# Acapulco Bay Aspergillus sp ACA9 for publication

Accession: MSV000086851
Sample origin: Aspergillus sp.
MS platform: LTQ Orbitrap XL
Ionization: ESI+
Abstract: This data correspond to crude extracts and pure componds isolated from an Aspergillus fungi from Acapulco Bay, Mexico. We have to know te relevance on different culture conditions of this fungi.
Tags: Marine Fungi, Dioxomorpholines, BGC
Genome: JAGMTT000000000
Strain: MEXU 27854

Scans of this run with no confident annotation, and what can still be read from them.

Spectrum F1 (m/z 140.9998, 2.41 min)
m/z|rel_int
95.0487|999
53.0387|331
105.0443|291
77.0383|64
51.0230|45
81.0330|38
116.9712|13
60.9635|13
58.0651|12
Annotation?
Ion formula C6H5O2S+; adduct and structure open. Much of the strong signal is not assigned to this ion.

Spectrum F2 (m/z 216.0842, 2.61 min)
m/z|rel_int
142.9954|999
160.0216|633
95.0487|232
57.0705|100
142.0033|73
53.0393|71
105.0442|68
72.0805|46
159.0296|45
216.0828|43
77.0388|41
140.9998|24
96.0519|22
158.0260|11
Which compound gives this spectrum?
Neutral losses: C4H8 to 160.0216. By mass alone: 105.0442 C6H5N2+, 95.0487 C6H7O+. No confident formula. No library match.

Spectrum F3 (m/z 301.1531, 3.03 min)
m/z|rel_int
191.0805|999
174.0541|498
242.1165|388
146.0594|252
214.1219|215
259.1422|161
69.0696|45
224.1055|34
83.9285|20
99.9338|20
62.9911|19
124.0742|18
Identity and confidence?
C17H21N2O3+; most likely C17H20N2O3 as [M+H]+. No structure assigned. (p = 0.73).
Peak formulas, by exact mass: m/z 69.0696 C5H9+ | m/z 146.0594 C9H8NO+ | m/z 174.0541 C10H8NO2+ | m/z 191.0805 C10H11N2O2+ | m/z 214.1219 C14H16NO+ | m/z 242.1165 C15H16NO2+ | m/z 259.1422 C15H19N2O2+

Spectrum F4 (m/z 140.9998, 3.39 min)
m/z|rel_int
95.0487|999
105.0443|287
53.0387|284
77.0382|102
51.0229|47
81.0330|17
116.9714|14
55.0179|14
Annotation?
Ion formula C6H5O2S+; adduct and structure open. Much of the strong signal is not assigned to this ion.

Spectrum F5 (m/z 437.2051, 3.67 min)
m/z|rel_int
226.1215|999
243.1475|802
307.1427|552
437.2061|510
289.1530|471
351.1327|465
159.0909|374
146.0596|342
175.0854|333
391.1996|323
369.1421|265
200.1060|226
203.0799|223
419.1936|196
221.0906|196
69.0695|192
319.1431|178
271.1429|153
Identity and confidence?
Tentatively 9-deoxy-seco-PF1233 B carboxylic acid, C=CC(C)(C)C1(CC(NC(=O)C(O)Cc2ccccc2)C(=O)O)C(=O)Nc2ccccc21 or a related isomer (C25H28N2O5, [M+H]+). Likely class: Carboxylic acids and derivatives. (p = 0.51).
Ranked candidates for C25H28N2O5 [M+H]+: 9-deoxy-seco-PF1233 B carboxylic acid, C=CC(C)(C)C1(CC(NC(=O)C(O)Cc2ccccc2)C(=O)O)C(=O)Nc2ccccc21 (37%) | something else (63%)
Peak formulas, by exact mass: m/z 69.0695 C5H9+ | m/z 146.0596 C9H8NO+ | m/z 159.0909 C10H11N2+ | m/z 175.0854 C10H11N2O+ | m/z 200.1060 C13H14NO+ | m/z 203.0799 C11H11N2O2+ | m/z 221.0906 C11H13N2O3+ | m/z 226.1215 C15H16NO+ | m/z 243.1475 C15H19N2O+ | m/z 271.1429 C16H19N2O2+ | m/z 289.1530 C16H21N2O3+ | m/z 307.1427 C19H19N2O2+ | m/z 319.1431 C20H19N2O2+ | m/z 351.1327 C20H19N2O4+ | m/z 369.1421 C20H21N2O5+ | m/z 391.1996 C24H27N2O3+ | m/z 419.1936 C25H27N2O4+ | m/z 437.2061 precursor

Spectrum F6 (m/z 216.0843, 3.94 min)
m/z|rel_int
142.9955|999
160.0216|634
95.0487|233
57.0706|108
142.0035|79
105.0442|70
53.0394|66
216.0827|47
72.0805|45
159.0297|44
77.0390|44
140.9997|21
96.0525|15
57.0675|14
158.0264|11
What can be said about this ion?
Neutral losses: C4H8 to 160.0216. By mass alone: 105.0442 C6H5N2+, 95.0487 C6H7O+. No confident formula. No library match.

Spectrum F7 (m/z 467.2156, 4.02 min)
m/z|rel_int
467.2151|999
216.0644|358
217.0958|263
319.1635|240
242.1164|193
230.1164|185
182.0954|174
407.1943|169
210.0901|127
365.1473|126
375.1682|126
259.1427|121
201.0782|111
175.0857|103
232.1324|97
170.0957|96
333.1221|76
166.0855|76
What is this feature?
Ion formula probably C26H31N2O6+. (p = 0.63).
Ranked candidates for C26H30N2O6 [M+H]+: 4-epi-seco-shornephine a methyl ester, C=CC(C)(C)C1(CC(NC(=O)C(O)Cc2ccccc2)C(=O)OC)C(=O)Nc2c(O)cccc21 (14%) | something else (86%)
Peak formulas, by exact mass: m/z 166.0855 C9H12NO2+ | m/z 170.0957 C12H12N+ | m/z 175.0857 C10H11N2O+ | m/z 182.0954 C13H12N+ | m/z 201.0782 C12H11NO2+• | m/z 210.0901 C14H12NO+ | m/z 216.0644 C12H10NO3+ | m/z 217.0958 C12H13N2O2+ | m/z 230.1164 C14H16NO2+ | m/z 232.1324 C14H18NO2+ | m/z 242.1164 C15H16NO2+ | m/z 259.1427 C15H19N2O2+ | m/z 319.1635 C17H23N2O4+ | m/z 333.1221 C20H17N2O3+ | m/z 365.1473 C21H21N2O4+ | m/z 375.1682 C23H23N2O3+ | m/z 407.1943 C24H27N2O4+ | m/z 467.2151 precursor

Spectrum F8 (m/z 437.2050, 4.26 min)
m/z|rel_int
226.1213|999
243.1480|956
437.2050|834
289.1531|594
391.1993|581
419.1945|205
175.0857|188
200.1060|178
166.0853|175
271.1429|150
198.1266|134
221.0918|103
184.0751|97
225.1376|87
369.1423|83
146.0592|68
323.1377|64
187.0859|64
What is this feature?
Tentatively 9-deoxy-seco-PF1233 B carboxylic acid, C=CC(C)(C)C1(CC(NC(=O)C(O)Cc2ccccc2)C(=O)O)C(=O)Nc2ccccc21 or a related isomer (C25H28N2O5, [M+H]+). Likely class: Carboxylic acids and derivatives. (p = 0.51).
Ranked candidates for C25H28N2O5 [M+H]+: 9-deoxy-seco-PF1233 B carboxylic acid, C=CC(C)(C)C1(CC(NC(=O)C(O)Cc2ccccc2)C(=O)O)C(=O)Nc2ccccc21 (37%) | something else (63%)
Peak formulas, by exact mass: m/z 146.0592 C9H8NO+ | m/z 166.0853 C9H12NO2+ | m/z 175.0857 C10H11N2O+ | m/z 184.0751 C12H10NO+ | m/z 187.0859 C11H11N2O+ | m/z 198.1266 C14H16N+ | m/z 200.1060 C13H14NO+ | m/z 221.0918 C11H13N2O3+ | m/z 225.1376 C15H17N2+ | m/z 226.1213 C15H16NO+ | m/z 243.1480 C15H19N2O+ | m/z 271.1429 C16H19N2O2+ | m/z 289.1531 C16H21N2O3+ | m/z 323.1377 C19H19N2O3+ | m/z 369.1423 C20H21N2O5+ | m/z 391.1993 C24H27N2O3+ | m/z 419.1945 C25H27N2O4+ | m/z 437.2050 precursor

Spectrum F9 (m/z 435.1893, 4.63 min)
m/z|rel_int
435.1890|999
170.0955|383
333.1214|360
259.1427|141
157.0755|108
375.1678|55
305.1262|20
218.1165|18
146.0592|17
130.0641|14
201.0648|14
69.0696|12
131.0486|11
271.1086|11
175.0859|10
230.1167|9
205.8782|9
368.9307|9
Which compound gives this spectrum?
Neutral losses: C2H4O2 to 375.1678. Formula candidates: C25H27N2O5+ (87% of fragment height); C17H31N4O7S+ (87% of fragment height). Top candidate: [M+H]+ of C25H26N2O5. If C25H27N2O5+: fragments: 375.1678 C23H23N2O3+, 333.1214 C20H17N2O3+, 305.1262 C19H17N2O2+, 259.1427 C15H19N2O2+, 218.1165 C13H16NO2+, 170.0955 C12H12N+, 157.0755 C10H9N2+, 146.0592 C9H8NO+. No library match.

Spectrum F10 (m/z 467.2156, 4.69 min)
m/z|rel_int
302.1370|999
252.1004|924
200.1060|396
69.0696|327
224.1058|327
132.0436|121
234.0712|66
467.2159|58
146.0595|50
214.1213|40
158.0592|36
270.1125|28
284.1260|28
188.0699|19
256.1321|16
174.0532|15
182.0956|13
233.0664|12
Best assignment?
C26H31N2O6+; most likely C26H30N2O6 as [M+H]+. No structure assigned. (p = 0.79).
Peak formulas, by exact mass: m/z 69.0696 C5H9+ | m/z 132.0436 C8H6NO+ | m/z 146.0595 C9H8NO+ | m/z 200.1060 C13H14NO+ | m/z 214.1213 C14H16NO+ | m/z 224.1058 C15H14NO+ | m/z 252.1004 C16H14NO2+ | m/z 302.1370 C17H20NO4+ | m/z 467.2159 precursor

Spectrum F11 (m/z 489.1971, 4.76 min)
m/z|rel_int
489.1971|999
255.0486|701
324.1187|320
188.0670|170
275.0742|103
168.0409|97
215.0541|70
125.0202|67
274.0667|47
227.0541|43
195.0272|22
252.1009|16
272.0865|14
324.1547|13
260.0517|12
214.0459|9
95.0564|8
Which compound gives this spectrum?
C26H30N2NaO6+; most likely C26H30N2O6 as [M+Na]+. No structure assigned. Another ion of the same compound would help confirm this. (p = 0.74).
Peak formulas, by exact mass: m/z 125.0202 C4H6NaO3+ | m/z 168.0409 C9H7NNaO+ | m/z 188.0670 C9H11NNaO2+ | m/z 215.0541 C9H11O6+ | m/z 227.0541 C10H11O6+ | m/z 255.0486 C12H10NNaO4+• | m/z 274.0667 C12H13NNaO5+ | m/z 275.0742 C12H14NNaO5+• | m/z 324.1187 C17H19NNaO4+ | m/z 489.1971 precursor

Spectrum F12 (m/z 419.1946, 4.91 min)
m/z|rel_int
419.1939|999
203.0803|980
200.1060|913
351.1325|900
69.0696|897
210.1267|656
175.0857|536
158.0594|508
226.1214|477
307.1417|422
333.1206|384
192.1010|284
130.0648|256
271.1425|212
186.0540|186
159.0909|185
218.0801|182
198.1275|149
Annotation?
C25H27N2O4+; most likely C25H26N2O4 as [M+H]+. No structure assigned. (p = 0.81).
Peak formulas, by exact mass: m/z 69.0696 C5H9+ | m/z 130.0648 C9H8N+ | m/z 158.0594 C10H8NO+ | m/z 159.0909 C10H11N2+ | m/z 175.0857 C10H11N2O+ | m/z 186.0540 C11H8NO2+ | m/z 192.1010 C11H14NO2+ | m/z 198.1275 C14H16N+ | m/z 200.1060 C13H14NO+ | m/z 203.0803 C11H11N2O2+ | m/z 210.1267 C15H16N+ | m/z 218.0801 C12H12NO3+ | m/z 226.1214 C15H16NO+ | m/z 271.1425 C16H19N2O2+ | m/z 307.1417 C19H19N2O2+ | m/z 351.1325 C20H19N2O4+ | m/z 419.1939 precursor

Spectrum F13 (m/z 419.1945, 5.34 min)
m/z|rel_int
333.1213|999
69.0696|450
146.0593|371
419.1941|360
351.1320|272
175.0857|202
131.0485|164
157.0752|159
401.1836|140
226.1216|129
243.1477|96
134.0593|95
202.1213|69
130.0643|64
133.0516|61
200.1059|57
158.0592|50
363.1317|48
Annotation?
C25H27N2O4+; most likely C25H26N2O4 as [M+H]+. No structure assigned. Likely class: Carboxylic acids and derivatives. (p = 0.86).
Ranked candidates for C25H26N2O4 [M+H]+: 9-deoxy-PF1233 B, C=CC(C)(C)C12Nc3ccccc3C1(O)CC1C(=O)OC(Cc3ccccc3)C(=O)N12 (17%) | something else (83%)
Peak formulas, by exact mass: m/z 69.0696 C5H9+ | m/z 130.0643 C9H8N+ | m/z 131.0485 C9H7O+ | m/z 134.0593 C8H8NO+ | m/z 146.0593 C9H8NO+ | m/z 157.0752 C10H9N2+ | m/z 158.0592 C10H8NO+ | m/z 175.0857 C10H11N2O+ | m/z 200.1059 C13H14NO+ | m/z 202.1213 C13H16NO+ | m/z 226.1216 C15H16NO+ | m/z 243.1477 C15H19N2O+ | m/z 333.1213 C20H17N2O3+ | m/z 351.1320 C20H19N2O4+ | m/z 363.1317 C21H19N2O4+ | m/z 401.1836 C25H25N2O3+ | m/z 419.1941 precursor

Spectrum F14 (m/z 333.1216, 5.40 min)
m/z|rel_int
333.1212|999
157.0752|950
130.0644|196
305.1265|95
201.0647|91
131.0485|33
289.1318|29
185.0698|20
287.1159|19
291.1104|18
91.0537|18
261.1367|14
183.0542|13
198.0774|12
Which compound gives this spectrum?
C20H17N2O3+; most likely C20H16N2O3 as [M+H]+. No structure assigned. (p = 0.83).
Peak formulas, by exact mass: m/z 130.0644 C9H8N+ | m/z 157.0752 C10H9N2+ | m/z 201.0647 C11H9N2O2+ | m/z 305.1265 C19H17N2O2+ | m/z 333.1212 precursor

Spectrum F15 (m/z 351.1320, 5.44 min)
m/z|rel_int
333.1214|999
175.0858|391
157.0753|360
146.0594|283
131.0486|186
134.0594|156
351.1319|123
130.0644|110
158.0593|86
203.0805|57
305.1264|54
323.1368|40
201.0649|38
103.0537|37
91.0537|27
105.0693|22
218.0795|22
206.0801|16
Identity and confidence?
C20H19N2O4+; most likely C20H18N2O4 as [M+H]+. No structure assigned. (p = 0.86).
Ranked candidates for C20H18N2O4 [M+H]+: O=C1OC(Cc2ccccc2)C(=O)N2C1CC1(O)c3ccccc3NC21 (in silico) (8%) | O=C1OC(Cc2ccccc2)C(=O)NC1CC12OC1Nc1ccccc12 (in silico) (4%) | something else (88%)
Peak formulas, by exact mass: m/z 130.0644 C9H8N+ | m/z 131.0486 C9H7O+ | m/z 134.0594 C8H8NO+ | m/z 146.0594 C9H8NO+ | m/z 157.0753 C10H9N2+ | m/z 158.0593 C10H8NO+ | m/z 175.0858 C10H11N2O+ | m/z 203.0805 C11H11N2O2+ | m/z 305.1264 C19H17N2O2+ | m/z 323.1368 C19H19N2O3+ | m/z 333.1214 C20H17N2O3+ | m/z 351.1319 precursor
